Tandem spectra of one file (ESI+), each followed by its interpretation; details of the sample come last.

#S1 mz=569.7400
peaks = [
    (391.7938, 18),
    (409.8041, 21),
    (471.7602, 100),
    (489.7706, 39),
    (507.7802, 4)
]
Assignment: Reads as inorganic or metal-containing ion. RT = 0.6 min

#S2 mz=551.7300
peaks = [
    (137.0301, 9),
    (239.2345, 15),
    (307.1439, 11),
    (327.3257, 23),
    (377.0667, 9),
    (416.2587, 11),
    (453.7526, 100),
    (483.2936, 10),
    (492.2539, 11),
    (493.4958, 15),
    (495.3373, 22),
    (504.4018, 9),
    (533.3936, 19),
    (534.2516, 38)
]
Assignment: Reads as inorganic or metal-containing ion. This scan alone may not settle the call. RT = 1.2 min

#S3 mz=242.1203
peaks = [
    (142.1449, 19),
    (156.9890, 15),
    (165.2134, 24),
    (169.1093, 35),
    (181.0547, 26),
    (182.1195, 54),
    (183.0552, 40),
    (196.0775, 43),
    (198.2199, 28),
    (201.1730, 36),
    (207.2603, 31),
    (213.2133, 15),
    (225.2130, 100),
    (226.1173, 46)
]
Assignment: Ion formula probably C12H20NO2S+. This scan alone may not settle the call. Much of the strong signal is not assigned to this ion. RT = 0.3 min

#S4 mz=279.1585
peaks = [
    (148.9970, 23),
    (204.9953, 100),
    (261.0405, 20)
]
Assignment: Ion formula probably C16H23O4+. This scan alone may not settle the call. Much of the strong signal is not assigned to this ion. RT = 0.3 min

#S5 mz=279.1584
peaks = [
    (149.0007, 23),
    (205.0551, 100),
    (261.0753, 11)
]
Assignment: Ion formula probably C16H23O4+. This scan alone may not settle the call. Much of the strong signal is not assigned to this ion. RT = 1.3 min

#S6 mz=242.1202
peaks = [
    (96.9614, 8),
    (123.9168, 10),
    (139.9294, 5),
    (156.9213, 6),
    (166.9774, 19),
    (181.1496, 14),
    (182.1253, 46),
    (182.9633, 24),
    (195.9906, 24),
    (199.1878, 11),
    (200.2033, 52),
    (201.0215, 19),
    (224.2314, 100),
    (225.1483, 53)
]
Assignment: Ion formula probably C12H20NO2S+. This scan alone may not settle the call. Much of the strong signal is not assigned to this ion. RT = 0.8 min

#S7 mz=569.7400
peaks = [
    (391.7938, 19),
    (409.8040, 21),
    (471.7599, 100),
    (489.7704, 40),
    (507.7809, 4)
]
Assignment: Reads as inorganic or metal-containing ion. RT = 1.4 min

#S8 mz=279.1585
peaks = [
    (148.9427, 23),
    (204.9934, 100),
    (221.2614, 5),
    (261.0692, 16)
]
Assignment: Ion formula C16H23O4+; adduct and structure open. This scan alone may not settle the call. Much of the strong signal is not assigned to this ion. RT = 0.9 min

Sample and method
Acquired on: LTQ Velos ETD
Sample: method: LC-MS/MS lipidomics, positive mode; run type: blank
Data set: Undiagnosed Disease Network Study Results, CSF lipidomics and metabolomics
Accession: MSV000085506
